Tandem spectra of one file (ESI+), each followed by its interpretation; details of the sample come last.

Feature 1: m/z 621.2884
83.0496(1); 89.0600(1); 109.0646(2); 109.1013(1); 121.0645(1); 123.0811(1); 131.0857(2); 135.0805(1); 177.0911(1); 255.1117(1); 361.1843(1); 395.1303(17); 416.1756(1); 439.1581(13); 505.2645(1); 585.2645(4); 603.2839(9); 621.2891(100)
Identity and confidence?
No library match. Formula: undetermined. Small ions: 135.0805 C9H11O+, 131.0857 C10H11+, 121.0645 C8H9O+, 109.1013 C8H13+, 109.0646 C7H9O+, 89.0600 C4H9O2+, 83.0496 C5H7O+. Elutes at 388 s.

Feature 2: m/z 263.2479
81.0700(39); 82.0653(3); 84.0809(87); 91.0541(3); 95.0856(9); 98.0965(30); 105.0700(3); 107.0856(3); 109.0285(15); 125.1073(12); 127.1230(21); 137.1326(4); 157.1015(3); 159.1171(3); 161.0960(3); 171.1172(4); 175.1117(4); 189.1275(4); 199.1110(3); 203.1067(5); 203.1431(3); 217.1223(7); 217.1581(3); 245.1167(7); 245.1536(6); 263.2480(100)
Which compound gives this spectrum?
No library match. Formula: undetermined. Small ions: 127.1230 C7H15N2+, 125.1073 C7H13N2+, 98.0965 C6H12N+, 95.0856 C7H11+, 84.0809 C5H10N+, 81.0700 C6H9+. Possible markers: 84.0809 (lysine or pipecolate immonium). Elutes at 394 s.

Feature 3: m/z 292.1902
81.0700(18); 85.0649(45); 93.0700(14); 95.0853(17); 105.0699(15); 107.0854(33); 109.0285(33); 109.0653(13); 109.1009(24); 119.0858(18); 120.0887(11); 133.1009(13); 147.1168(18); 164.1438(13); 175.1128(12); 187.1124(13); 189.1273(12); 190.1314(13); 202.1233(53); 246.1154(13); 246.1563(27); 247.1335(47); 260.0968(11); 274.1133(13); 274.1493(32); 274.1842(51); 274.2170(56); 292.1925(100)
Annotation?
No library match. Formula: undetermined. Small ions: 164.1438 C11H18N+, 147.1168 C11H15+, 119.0858 C9H11+, 109.1009 C8H13+, 109.0653 C7H9O+, 109.0285 C6H5O2+, 107.0854 C8H11+, 105.0699 C8H9+, 95.0853 C7H11+, 93.0700 C7H9+, 85.0649 C5H9O+, 81.0700 C6H9+. Elutes at 395 s.

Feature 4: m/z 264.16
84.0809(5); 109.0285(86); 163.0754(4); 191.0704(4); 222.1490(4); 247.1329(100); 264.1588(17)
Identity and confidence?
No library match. Formula: undetermined. Small ions: 109.0285 C6H5O2+. Elutes at 395 s.

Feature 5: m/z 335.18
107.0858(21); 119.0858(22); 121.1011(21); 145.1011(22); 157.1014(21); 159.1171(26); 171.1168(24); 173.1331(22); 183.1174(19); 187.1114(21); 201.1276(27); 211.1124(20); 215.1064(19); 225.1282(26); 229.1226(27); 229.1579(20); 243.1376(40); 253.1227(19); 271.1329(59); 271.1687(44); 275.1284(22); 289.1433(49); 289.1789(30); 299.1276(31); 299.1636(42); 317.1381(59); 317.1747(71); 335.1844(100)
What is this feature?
Likely calcium adduct ion: CaC14H33NO3S+. Elutes at 390 s.

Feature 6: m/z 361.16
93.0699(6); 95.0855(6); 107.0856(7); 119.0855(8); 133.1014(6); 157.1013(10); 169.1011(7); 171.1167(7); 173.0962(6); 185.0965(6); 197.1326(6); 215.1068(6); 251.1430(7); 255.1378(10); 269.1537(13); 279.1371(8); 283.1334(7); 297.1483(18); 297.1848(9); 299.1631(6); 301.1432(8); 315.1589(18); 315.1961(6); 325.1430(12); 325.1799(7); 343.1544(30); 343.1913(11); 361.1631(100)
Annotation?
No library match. Formula: undetermined. Small ions: 171.1167 C13H15+, 119.0855 C9H11+, 107.0856 C8H11+, 95.0855 C7H11+, 93.0699 C7H9+. Elutes at 389 s.

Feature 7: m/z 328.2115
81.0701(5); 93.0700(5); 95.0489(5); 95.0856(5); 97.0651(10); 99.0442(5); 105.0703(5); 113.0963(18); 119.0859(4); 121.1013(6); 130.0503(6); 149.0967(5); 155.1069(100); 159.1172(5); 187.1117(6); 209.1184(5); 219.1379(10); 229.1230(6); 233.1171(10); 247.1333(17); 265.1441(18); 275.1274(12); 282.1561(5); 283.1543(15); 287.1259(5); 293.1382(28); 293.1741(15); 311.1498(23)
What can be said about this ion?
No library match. Formula: undetermined. Small ions: 155.1069 C9H15O2+, 149.0967 C10H13O+, 130.0503 C5H8NO3+, 121.1013 C9H13+, 113.0963 C7H13O+, 105.0703 C8H9+, 97.0651 C6H9O+, 95.0856 C7H11+. Elutes at 392 s.

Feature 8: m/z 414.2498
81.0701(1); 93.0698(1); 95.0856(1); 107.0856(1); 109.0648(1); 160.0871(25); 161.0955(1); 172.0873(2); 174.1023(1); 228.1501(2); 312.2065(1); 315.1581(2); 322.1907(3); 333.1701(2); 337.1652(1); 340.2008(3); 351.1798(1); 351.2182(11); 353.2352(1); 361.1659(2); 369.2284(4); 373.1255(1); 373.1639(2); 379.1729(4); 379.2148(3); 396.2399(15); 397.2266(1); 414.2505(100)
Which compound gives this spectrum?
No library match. Formula: undetermined. Small ions: 174.1023 C10H12N3+, 172.0873 C10H10N3+, 160.0871 C9H10N3+, 107.0856 C8H11+, 95.0856 C7H11+, 93.0698 C7H9+. Elutes at 391 s.

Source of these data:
Source given for the study: environmental samples
Instrument: Q Exactive
Method: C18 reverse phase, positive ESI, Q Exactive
Latitude and longitude as deposited: 34.85 N, 121.51 W
Extract: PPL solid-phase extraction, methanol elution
Material: seawater dissolved organic matter
Dataset: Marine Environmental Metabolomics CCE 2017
